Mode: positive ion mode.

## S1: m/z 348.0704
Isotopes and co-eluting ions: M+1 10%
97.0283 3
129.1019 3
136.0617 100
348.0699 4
Likely adenosine 5'-monophosphate, Nc1ncnc2c1ncn2C1OC(COP(=O)(O)O)C(O)C1O (C10H14N5O7P, [M+H]+). Likely class: Purine nucleotides. RT 47 s. Collision energy 30.
Peaks: 136.0617 = C5H6N5+ protonated adenine | 348.0699 = C10H15N5O7P+ (precursor)
Ranked candidates for C10H14N5O7P [M+H]+: adenosine 5'-monophosphate, Nc1ncnc2c1ncn2C1OC(COP(=O)(O)O)C(O)C1O (0.78) | 2'-Adenylic acid, Nc1ncnc2c1ncn2C1OC(CO)C(O)C1OP(=O)(O)O (0.05) | 3'-AMP, Nc1ncnc2c1ncn2C1OC(CO)C(OP(=O)(O)O)C1O (0.04) | 7-(5-O-phosphono-ribofuranosyl)-7H-purin-2-amine, N=c1nc2ncn(C3OC(COP(=O)(O)O)C(O)C3O)c2c[nH]1 (0.03) | other (0.10)

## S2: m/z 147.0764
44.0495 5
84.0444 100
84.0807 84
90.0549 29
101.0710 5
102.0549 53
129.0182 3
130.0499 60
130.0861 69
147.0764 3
Likely Glutamine, NC(=O)CCC(N)C(=O)O or a close isomer (C5H10N2O3, [M+H]+). Likely class: Carboxylic acids and derivatives. The spectrum may be mixed. RT 46 s. Collision energy 30.
Peaks: 44.0495 = C2H6N+ | 84.0444 = C4H6NO+ (loss of CH5NO2) | 90.0549 = C3H8NO2+ (loss of C2H3NO) | 101.0710 = C4H9N2O+ (loss of CH2O2) | 102.0549 = C4H8NO2+ (loss of CH3NO) | 130.0499 = C5H8NO3+ (loss of NH3) | 147.0764 = C5H11N2O3+ (precursor)
Ranked candidates for C5H10N2O3 [M+H]+: Glutamine, NC(=O)CCC(N)C(=O)O (0.44) | other (0.56)

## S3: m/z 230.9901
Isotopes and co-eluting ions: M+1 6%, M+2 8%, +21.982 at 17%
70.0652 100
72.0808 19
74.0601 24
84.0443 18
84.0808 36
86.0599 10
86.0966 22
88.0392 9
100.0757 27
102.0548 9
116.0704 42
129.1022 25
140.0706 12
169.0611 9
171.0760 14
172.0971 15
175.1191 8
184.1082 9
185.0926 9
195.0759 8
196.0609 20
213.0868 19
No annotation. RT 46 s. Collision energy 30.

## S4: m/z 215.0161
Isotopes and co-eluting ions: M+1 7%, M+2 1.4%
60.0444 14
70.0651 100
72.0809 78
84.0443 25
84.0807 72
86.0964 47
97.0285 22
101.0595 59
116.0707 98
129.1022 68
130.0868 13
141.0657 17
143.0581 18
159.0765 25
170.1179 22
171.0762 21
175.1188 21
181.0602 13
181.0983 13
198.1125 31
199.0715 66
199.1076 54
Unassigned. RT 47 s. Collision energy 30.

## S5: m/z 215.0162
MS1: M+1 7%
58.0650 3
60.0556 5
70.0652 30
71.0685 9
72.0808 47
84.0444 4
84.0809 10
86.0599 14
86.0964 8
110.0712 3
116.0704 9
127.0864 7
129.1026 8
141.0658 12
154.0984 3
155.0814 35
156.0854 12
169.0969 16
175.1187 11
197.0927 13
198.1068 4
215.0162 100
No annotation. RT 45 s. Collision energy 30.

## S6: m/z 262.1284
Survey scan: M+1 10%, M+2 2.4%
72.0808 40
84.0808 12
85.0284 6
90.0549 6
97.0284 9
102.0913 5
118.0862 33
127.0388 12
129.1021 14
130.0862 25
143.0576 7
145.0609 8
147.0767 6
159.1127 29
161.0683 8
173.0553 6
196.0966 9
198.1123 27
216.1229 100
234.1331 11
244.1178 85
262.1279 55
Composition C11H20NO6+; not identified further. Likely class: Carboxylic acids and derivatives. This scan alone may not settle the call. RT 47 s. Collision energy 30.
Peaks: 72.0808 = C4H10N+ | 84.0808 = C5H10N+ | 85.0284 = C4H5O2+ | 90.0549 = C3H8NO2+ | 97.0284 = C5H5O2+ | 102.0913 = C5H12NO+ | 118.0862 = C5H12NO2+ | 127.0388 = C6H7O3+ | 130.0862 = C6H12NO2+ | 196.0966 = C10H14NO3+ (loss of CH6O3) | 198.1123 = C10H16NO3+ (loss of CH2O2 + H2O) | 216.1229 = C10H18NO4+ (loss of CH2O2) | 234.1331 = C10H20NO5+ (loss of CO) | 244.1178 = C11H18NO5+ (loss of H2O) | 262.1279 = C11H20NO6+ (precursor)

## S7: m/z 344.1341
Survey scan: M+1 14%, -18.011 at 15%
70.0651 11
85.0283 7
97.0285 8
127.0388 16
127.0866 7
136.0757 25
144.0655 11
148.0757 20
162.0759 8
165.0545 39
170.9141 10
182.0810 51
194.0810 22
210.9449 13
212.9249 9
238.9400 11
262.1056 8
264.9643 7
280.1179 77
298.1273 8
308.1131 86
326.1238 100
Likely N-Fructosyl tyrosine, O=C(O)C(Cc1ccc(O)cc1)NCC1(O)OC(CO)C(O)C1O or a close isomer (C15H21NO8, [M+H]+). Likely class: Carboxylic acids and derivatives. RT 46 s. Collision energy 30.
Peaks: 70.0651 = C4H8N+ | 85.0283 = C4H5O2+ | 97.0285 = C5H5O2+ | 127.0388 = C6H7O3+ | 136.0757 = C8H10NO+ | 144.0655 = C6H10NO3+ | 148.0757 = C9H10NO+ | 162.0759 = C6H12NO4+ | 165.0545 = C9H9O3+ | 182.0810 = C9H12NO3+ | 194.0810 = C10H12NO3+ | 280.1179 = C14H18NO5+ (loss of CH2O2 + H2O) | 308.1131 = C15H18NO6+ (loss of 2 H2O) | 326.1238 = C15H20NO7+ (loss of H2O)
Ranked candidates for C15H21NO8 [M+H]+: N-Fructosyl tyrosine, O=C(O)C(Cc1ccc(O)cc1)NCC1(O)OC(CO)C(O)C1O (0.26) | N-(1-deoxy-fructopyranos-1-yl)-tyrosine betaine, O=C(O)C(Cc1ccc(O)cc1)NCC1(O)OCC(O)C(O)C1O (0.15) | O=C(O)C(Cc1ccc(O)cc1)NCC(=O)C(O)C(O)C(O)CO (0.03) | other (0.56)

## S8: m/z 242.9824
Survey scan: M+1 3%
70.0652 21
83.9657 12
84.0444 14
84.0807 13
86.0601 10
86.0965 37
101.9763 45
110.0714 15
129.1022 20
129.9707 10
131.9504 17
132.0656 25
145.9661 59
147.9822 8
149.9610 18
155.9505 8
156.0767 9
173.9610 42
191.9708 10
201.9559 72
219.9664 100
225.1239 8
Likely metal adduct ion. RT 46 s. Collision energy 30.

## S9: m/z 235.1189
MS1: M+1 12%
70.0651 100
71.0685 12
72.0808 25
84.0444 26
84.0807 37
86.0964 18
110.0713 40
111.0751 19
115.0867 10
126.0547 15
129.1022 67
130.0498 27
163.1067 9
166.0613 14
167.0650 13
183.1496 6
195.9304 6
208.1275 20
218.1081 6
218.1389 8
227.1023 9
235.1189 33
Tentatively Cyclo(his-pro), O=C1C(Cc2cnc[nH]2)N=C(O)C2CCCN12 (C11H14N4O2, [M+H]+). RT 44 s. Collision energy 30.
Peaks: 70.0651 = C4H8N+ | 72.0808 = C4H10N+ | 84.0444 = C4H6NO+ | 84.0807 = C5H10N+ | 86.0964 = C5H12N+ | 110.0713 = C5H8N3+ | 115.0867 = C5H11N2O+ | 126.0547 = C6H8NO2+ | 166.0613 = C7H8N3O2+ (loss of C4H7N) | 235.1189 = C11H15N4O2+ (precursor)
Ranked candidates: Cyclo(his-pro), O=C1C(Cc2cnc[nH]2)N=C(O)C2CCCN12 as [M+H]+ (0.57) | Pro-His, O=C(O)C(Cc1cnc[nH]1)NC(=O)C1CCCN1 as [M+H-H2O]+ (0.05) | other (0.38)

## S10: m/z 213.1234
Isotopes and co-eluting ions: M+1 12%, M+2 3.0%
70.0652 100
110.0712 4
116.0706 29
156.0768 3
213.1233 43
Likely Pro-Pro, O=C(O)C1CCCN1C(=O)C1CCCN1 or a close isomer (C10H16N2O3, [M+H]+). Likely class: Carboxylic acids and derivatives. RT 44 s. Collision energy 30.
Peaks: 70.0652 = C4H8N+ | 116.0706 = C5H10NO2+ (loss of C5H7NO) | 213.1233 = C10H17N2O3+ (precursor)
Ranked candidates for C10H16N2O3 [M+H]+: Pro-Pro, O=C(O)C1CCCN1C(=O)C1CCCN1 (0.74) | other (0.26)

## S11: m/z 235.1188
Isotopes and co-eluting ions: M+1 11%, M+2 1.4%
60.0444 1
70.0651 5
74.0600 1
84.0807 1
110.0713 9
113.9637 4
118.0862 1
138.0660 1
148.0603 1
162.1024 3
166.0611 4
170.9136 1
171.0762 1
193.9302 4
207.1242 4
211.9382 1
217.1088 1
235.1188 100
Likely Cyclo(his-pro), O=C1C(Cc2cnc[nH]2)N=C(O)C2CCCN12 (C11H14N4O2, [M+H]+). Likely class: Carboxylic acids and derivatives. RT 48 s. Collision energy 30.
Peaks: 60.0444 = C2H6NO+ | 70.0651 = C4H8N+ pyrrolinium (proline/pyrrolidine immonium) | 74.0600 = C3H8NO+ | 84.0807 = C5H10N+ | 110.0713 = C5H8N3+ histidine immonium | 118.0862 = C5H12NO2+ | 138.0660 = C6H8N3O+ (loss of C5H7NO) | 162.1024 = C9H12N3+ (loss of C2H3NO2) | 166.0611 = C7H8N3O2+ (loss of C4H7N) | 207.1242 = C10H15N4O+ (loss of CO) | 217.1088 = C11H13N4O+ (loss of H2O) | 235.1188 = C11H15N4O2+ (precursor)
Ranked candidates: Cyclo(his-pro), O=C1C(Cc2cnc[nH]2)N=C(O)C2CCCN12 as [M+H]+ (0.75) | Pro-His, O=C(O)C(Cc1cnc[nH]1)NC(=O)C1CCCN1 as [M+H-H2O]+ (0.06) | other (0.19)

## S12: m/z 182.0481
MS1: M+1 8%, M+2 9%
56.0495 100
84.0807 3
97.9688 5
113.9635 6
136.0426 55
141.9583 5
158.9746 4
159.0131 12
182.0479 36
Likely methionine sulfone, CS(=O)(=O)CCC(N)C(=O)O (C5H11NO4S, [M+H]+). Likely class: Carboxylic acids and derivatives. RT 46 s. Collision energy 30.
Peaks: 56.0495 = C3H6N+ | 97.9688 = C3NOS+ (loss of C2H12O3) | 136.0426 = C4H10NO2S+ (loss of CH2O2) | 182.0479 = C5H12NO4S+ (precursor)
Ranked candidates for C5H11NO4S [M+H]+: methionine sulfone, CS(=O)(=O)CCC(N)C(=O)O (0.73) | other (0.27)

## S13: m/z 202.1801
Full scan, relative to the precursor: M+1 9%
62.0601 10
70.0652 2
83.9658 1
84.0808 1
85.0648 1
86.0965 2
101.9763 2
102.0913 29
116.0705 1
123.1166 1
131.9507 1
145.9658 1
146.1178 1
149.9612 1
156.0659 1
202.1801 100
Likely 4-Hydroxy-1-(2-hydroxyethyl)-2,2,6,6-tetramethylpiperidine, CC1(C)CC(O)CC(C)(C)N1CCO (C11H23NO2, [M+H]+). Likely class: Piperidines. RT 48 s. Collision energy 30.
Peaks: 62.0601 = C2H8NO+ | 70.0652 = C4H8N+ | 84.0808 = C5H10N+ tetrahydropyridinium (piperidine type) | 85.0648 = C5H9O+ | 86.0965 = C5H12N+ | 102.0913 = C5H12NO+ | 123.1166 = C9H15+ (loss of C2H9NO2) | 146.1178 = C7H16NO2+ (loss of C4H8) | 202.1801 = C11H24NO2+ (precursor)
Ranked candidates for C11H23NO2 [M+H]+: 4-Hydroxy-1-(2-hydroxyethyl)-2,2,6,6-tetramethylpiperidine, CC1(C)CC(O)CC(C)(C)N1CCO (0.76) | 1-(2-hydroxyethyl)-2,2,5,6-tetramethylpiperidin-4-ol, CC1C(O)CC(C)(C)N(CCO)C1C (0.04) | 1-(2-hydroxyethyl)-2,2,5,5-tetramethylpiperidin-4-ol, CC1(C)CN(CCO)C(C)(C)CC1O (0.04) | other (0.16)

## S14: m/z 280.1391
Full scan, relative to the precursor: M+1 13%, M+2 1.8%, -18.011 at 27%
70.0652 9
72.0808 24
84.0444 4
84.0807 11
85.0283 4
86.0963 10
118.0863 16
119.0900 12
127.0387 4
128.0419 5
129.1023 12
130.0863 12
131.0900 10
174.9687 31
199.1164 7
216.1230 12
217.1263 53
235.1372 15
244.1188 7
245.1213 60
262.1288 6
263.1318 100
Composition C11H22NO7+; not identified further. This ion alone may not settle the call. Much of the strong signal is not assigned to this ion. RT 44 s. Collision energy 30.

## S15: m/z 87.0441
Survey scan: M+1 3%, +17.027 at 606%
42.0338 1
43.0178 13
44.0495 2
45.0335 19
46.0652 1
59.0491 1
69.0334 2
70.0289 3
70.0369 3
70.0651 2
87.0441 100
Composition C4H7O2+; not identified further. RT 45 s. Collision energy 30.
Peaks: 43.0178 = C2H3O+ (loss of C2H4O) | 45.0335 = C2H5O+ (loss of C2H2O) | 59.0491 = C3H7O+ (loss of CO) | 69.0334 = C4H5O+ (loss of H2O) | 87.0441 = C4H7O2+ (precursor)
Ranked candidates for C4H8O3 [M+H-H2O]+: 3-hydroxybutyric acid, CC(O)CC(=O)O (0.22) | other (0.78)

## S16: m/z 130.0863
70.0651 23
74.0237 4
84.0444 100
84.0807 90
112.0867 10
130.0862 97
Tentatively Pipecolic acid, O=C(O)C1CCCCN1 (C6H11NO2, [M+H]+). Likely class: Carboxylic acids and derivatives. The spectrum may be mixed. RT 47 s. Collision energy 30.
Peaks: 70.0651 = C4H8N+ (loss of C2H4O2) | 74.0237 = C2H4NO2+ (loss of C4H8) | 84.0444 = C4H6NO+ (loss of C2H6O) | 84.0807 = C5H10N+ (loss of CH2O2) | 130.0862 = C6H12NO2+ (precursor)
Ranked candidates for C6H11NO2 [M+H]+: Pipecolic acid, O=C(O)C1CCCCN1 (0.69) | other (0.31)

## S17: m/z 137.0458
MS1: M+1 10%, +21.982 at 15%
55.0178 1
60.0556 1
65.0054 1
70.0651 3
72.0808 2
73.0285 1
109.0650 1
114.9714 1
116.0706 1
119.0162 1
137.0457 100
Best ion formula, uncertain: C4H10NO2S+. The selected precursor is its M+1 isotope peak. RT 47 s. Collision energy 30.

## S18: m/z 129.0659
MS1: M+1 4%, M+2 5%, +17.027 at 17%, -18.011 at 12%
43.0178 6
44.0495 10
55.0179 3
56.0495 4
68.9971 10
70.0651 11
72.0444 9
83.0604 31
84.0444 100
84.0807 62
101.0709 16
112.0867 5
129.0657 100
Likely Glutamine, NC(=O)CCC(N)C(=O)O (C5H10N2O3, [M+H-H2O]+). Likely class: Carboxylic acids and derivatives. RT 46 s. Collision energy 30.
Peaks: 43.0178 = C2H3O+ (loss of C3H6N2O) | 44.0495 = C2H6N+ (loss of C3H3NO2) | 56.0495 = C3H6N+ (loss of C2H3NO2) | 68.9971 = C3HO2+ (loss of C2H8N2) | 70.0651 = C4H8N+ (loss of CHNO2) | 72.0444 = C3H6NO+ (loss of C2H3NO) | 83.0604 = C4H7N2+ (loss of CH2O2) | 84.0444 = C4H6NO+ (loss of CH3NO) | 101.0709 = C4H9N2O+ (loss of CO) | 129.0657 = C5H9N2O2+ (precursor)
Ranked candidates for C5H10N2O3 [M+H-H2O]+: Glutamine, NC(=O)CCC(N)C(=O)O (0.86) | other (0.14)

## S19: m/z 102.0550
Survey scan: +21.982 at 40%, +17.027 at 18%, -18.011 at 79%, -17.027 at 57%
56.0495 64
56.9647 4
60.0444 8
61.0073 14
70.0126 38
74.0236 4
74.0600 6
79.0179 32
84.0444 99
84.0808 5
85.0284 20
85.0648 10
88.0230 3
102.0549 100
Best ion formula, uncertain: C4H8NO2+. May be an in-source fragment. RT 46 s. Collision energy 30.
Peaks: 56.0495 = C3H6N+ (loss of CH2O2) | 60.0444 = C2H6NO+ (loss of C2H2O) | 74.0600 = C3H8NO+ (loss of CO) | 84.0444 = C4H6NO+ (loss of H2O) | 85.0284 = C4H5O2+ (loss of NH3) | 102.0549 = C4H8NO2+ (precursor)

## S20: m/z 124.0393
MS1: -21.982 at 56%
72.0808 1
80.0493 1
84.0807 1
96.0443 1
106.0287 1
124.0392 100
Composition C6H6NO2+; not identified further. RT 46 s. Collision energy 30.

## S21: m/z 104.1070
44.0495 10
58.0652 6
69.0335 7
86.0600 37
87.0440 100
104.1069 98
Composition C5H14NO+; not identified further. May be an in-source fragment. The spectrum may be mixed. RT 48 s. Collision energy 30.

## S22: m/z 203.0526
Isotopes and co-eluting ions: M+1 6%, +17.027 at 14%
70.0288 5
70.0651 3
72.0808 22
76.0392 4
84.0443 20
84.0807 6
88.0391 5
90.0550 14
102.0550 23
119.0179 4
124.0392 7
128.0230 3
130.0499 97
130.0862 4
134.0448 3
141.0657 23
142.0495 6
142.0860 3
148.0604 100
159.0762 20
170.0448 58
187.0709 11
Best ion formula, uncertain: C6H12NaO6+. This scan alone may not settle the call. Much of the strong signal is not assigned to this ion. RT 46 s. Collision energy 30.

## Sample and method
Organism or sample type: Lacticaseibacillus casei
Acquired on: Thermo Orbitrap Exploris 120
Run details: treatment: hydrogen peroxide oxidative stress; medium: MRS; material: bacterial cells; dose: 1.5 mM; time: 2 hours; method: positive ion mode, reversed phase; genotype: evolved strain
Title: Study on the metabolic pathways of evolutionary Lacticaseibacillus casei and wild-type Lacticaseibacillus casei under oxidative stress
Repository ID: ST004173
